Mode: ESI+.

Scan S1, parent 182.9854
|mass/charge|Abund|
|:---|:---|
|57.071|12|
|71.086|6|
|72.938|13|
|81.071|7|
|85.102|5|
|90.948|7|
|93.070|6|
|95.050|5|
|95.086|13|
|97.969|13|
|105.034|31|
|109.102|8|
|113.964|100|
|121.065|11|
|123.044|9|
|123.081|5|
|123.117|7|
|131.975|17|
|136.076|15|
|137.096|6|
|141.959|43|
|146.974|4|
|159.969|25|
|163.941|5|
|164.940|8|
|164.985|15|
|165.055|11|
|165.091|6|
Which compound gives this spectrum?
Probably not a sample metabolite as such: iron adduct ion, FeC5H7N2O2+. A better scan would help confirm this. Retention 352 s.

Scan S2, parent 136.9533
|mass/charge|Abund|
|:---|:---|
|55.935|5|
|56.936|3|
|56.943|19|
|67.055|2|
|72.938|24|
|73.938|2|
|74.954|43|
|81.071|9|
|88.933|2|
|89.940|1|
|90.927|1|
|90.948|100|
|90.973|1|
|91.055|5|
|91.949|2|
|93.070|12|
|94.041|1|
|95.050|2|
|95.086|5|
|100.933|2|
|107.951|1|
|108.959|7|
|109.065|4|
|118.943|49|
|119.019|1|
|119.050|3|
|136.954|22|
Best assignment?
Likely inorganic or metal-containing ion. Retention 352 s.

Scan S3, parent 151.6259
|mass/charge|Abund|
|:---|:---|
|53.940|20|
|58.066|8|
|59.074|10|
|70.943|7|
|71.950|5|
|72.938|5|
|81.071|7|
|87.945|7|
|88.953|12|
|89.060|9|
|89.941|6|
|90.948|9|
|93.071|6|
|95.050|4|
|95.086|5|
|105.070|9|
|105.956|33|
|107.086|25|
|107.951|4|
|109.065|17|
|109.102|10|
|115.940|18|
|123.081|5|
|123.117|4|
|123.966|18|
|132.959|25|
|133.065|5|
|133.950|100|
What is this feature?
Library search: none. No formula scored well. Retention 355 s.

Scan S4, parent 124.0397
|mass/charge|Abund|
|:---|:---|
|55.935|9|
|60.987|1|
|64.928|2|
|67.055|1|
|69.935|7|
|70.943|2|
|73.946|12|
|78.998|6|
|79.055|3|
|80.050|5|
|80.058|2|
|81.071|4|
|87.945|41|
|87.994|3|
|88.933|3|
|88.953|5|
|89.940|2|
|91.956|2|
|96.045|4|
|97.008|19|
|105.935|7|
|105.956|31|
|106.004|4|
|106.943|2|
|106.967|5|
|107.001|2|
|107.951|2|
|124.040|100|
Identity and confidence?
Ion formula probably C6H6NO2+. The call may need more than this one scan. Retention 359 s.

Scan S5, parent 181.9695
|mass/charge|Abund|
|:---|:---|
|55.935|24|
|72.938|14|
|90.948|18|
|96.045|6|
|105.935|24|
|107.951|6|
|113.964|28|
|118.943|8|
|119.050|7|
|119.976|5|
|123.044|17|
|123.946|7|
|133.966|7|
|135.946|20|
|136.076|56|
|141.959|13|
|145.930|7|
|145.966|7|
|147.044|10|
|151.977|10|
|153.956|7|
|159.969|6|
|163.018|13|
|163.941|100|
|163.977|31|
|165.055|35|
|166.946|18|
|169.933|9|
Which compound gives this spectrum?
Likely inorganic or metal-containing ion. Retention 359 s.

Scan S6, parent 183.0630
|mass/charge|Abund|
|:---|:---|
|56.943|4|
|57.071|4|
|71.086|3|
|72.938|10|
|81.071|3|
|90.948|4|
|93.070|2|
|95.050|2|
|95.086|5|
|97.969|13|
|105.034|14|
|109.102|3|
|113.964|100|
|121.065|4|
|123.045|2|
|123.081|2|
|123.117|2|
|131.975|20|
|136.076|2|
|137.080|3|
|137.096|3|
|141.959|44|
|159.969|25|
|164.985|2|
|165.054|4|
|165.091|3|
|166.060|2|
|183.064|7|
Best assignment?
Composition C7H12NaO4+; not identified further. This ion alone may not settle the call. Some main peaks are unassigned, so the spectrum may be mixed. Retention 359 s.

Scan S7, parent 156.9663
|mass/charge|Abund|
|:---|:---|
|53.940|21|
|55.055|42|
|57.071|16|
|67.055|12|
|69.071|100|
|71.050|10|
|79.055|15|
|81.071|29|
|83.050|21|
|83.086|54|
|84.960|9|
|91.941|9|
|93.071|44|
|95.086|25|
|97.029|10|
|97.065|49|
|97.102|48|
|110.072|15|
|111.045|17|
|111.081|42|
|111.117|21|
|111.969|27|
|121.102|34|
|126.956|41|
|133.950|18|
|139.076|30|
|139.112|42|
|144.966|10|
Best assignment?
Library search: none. No formula scored well. Losses from the precursor: CH2O to 126.956. Retention 360 s.

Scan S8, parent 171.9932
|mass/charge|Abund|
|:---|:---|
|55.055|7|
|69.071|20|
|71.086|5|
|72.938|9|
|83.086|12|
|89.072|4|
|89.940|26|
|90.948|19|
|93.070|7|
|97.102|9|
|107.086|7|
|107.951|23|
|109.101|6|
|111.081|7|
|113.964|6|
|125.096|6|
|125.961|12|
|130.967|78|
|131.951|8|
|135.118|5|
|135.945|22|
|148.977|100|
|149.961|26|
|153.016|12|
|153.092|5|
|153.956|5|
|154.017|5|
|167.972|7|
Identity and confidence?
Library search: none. No formula scored well. Retention 360 s.

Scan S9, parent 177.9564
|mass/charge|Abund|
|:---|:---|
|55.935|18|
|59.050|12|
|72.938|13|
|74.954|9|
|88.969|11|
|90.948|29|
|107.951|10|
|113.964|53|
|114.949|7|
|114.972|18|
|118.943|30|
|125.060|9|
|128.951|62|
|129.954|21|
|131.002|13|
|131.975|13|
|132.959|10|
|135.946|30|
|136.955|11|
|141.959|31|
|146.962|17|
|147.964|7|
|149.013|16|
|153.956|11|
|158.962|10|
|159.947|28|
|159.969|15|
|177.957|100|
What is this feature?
Likely inorganic or metal-containing ion. Retention 361 s.

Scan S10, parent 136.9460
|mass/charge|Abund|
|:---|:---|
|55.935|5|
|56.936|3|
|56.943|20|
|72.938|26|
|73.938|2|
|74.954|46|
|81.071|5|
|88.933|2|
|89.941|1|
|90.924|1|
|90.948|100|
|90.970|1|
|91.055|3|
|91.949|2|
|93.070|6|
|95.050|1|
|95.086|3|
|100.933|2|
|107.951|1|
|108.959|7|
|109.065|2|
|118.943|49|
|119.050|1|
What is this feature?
Likely inorganic or metal-containing ion. Retention 361 s.

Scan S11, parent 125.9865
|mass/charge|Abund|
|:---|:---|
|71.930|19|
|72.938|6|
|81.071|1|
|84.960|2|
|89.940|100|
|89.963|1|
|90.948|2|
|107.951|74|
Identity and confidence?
Likely inorganic or metal-containing ion. Retention 361 s.

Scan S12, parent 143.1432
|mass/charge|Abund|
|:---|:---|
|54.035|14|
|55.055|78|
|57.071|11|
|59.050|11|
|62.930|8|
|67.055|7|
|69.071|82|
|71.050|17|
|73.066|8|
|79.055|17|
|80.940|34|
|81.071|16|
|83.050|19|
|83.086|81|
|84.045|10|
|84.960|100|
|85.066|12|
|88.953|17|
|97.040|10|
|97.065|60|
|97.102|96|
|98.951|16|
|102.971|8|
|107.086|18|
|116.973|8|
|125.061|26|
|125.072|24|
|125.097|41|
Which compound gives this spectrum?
Ion C9H19O+, likely [M+H]+ of C9H18O; structure open. Retention 362 s.
Fragment ions: m/z 55.055 C4H7+; m/z 57.071 C4H9+; m/z 59.050 C3H7O+; m/z 67.055 C5H7+; m/z 69.071 C5H9+; m/z 71.050 C4H7O+; m/z 73.066 C4H9O+; m/z 81.071 C6H9+; m/z 83.086 C6H11+; m/z 85.066 C5H9O+; m/z 97.102 C7H13+

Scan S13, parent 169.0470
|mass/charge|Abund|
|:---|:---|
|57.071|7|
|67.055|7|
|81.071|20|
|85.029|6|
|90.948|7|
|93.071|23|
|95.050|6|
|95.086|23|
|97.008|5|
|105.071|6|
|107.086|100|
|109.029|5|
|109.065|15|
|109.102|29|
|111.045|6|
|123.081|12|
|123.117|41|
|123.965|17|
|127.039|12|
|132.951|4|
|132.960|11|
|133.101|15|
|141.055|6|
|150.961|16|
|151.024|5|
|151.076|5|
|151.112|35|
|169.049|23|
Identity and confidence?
Ion formula probably C6H10NaO4+. This ion alone may not settle the call. Some main peaks are unassigned, so the spectrum may be mixed. Retention 362 s.

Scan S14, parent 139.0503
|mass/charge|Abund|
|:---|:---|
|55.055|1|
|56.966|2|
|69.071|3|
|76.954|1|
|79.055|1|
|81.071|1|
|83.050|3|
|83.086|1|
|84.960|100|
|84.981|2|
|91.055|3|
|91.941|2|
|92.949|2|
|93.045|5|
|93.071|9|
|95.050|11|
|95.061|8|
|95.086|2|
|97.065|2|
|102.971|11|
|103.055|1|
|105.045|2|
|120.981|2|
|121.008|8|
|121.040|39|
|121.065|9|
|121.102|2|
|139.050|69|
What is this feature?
Ion C6H7N2O2+, likely [M+H]+ of C6H6N2O2; structure open. Retention 362 s.

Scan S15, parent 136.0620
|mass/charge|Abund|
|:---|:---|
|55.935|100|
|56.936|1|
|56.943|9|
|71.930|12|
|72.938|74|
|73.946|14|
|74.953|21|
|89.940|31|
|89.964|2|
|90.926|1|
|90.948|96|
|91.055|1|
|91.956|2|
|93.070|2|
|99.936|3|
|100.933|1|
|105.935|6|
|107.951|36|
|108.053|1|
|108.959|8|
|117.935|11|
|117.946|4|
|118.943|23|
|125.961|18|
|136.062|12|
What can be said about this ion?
Ion formula probably C5H6N5+. Some main peaks are unassigned, so the spectrum may be mixed. Retention 363 s.

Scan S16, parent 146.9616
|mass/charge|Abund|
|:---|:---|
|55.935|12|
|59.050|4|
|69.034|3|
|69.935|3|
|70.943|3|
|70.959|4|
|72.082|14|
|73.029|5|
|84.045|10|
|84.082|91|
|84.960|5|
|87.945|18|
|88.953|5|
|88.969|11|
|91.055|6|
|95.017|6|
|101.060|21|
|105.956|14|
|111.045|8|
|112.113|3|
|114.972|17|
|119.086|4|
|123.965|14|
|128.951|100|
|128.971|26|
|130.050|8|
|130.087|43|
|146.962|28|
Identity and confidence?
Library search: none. No formula scored well. Losses from the precursor: H2O to 128.951. Retention 363 s.

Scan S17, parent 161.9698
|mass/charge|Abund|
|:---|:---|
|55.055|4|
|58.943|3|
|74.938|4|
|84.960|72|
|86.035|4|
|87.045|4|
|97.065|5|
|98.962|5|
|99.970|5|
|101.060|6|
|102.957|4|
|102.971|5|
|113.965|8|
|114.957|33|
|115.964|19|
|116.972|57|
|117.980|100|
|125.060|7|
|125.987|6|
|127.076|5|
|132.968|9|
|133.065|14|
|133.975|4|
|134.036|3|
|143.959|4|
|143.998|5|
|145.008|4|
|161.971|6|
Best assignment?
Likely inorganic or metal-containing ion. Retention 363 s.

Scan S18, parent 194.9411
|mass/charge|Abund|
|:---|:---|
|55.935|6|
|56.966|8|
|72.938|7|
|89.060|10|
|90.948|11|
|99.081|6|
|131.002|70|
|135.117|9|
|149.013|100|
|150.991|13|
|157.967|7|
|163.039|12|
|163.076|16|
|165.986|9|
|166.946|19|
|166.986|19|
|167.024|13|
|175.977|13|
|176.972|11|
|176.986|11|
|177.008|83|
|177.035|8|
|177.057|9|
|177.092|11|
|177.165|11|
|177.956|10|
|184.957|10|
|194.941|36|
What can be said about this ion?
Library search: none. No formula scored well. Losses from the precursor: CO to 166.946. Retention 363 s.

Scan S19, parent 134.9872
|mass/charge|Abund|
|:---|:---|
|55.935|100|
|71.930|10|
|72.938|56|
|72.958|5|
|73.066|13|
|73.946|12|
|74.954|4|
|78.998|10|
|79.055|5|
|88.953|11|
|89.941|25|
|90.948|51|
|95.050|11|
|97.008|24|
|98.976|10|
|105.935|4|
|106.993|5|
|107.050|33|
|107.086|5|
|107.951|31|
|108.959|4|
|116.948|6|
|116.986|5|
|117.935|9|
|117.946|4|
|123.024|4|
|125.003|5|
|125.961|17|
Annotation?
Likely inorganic or metal-containing ion. Retention 363 s.

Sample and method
Organism: Mus musculus
Acquired on: Q-Exactive
Study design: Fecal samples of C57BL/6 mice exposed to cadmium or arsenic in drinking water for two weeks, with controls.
Method: nanoLC Q-Exactive positive DDA
Material: feces
Medium: drinking water
Time: 2 weeks exposure
Strain: C57BL/6
Study: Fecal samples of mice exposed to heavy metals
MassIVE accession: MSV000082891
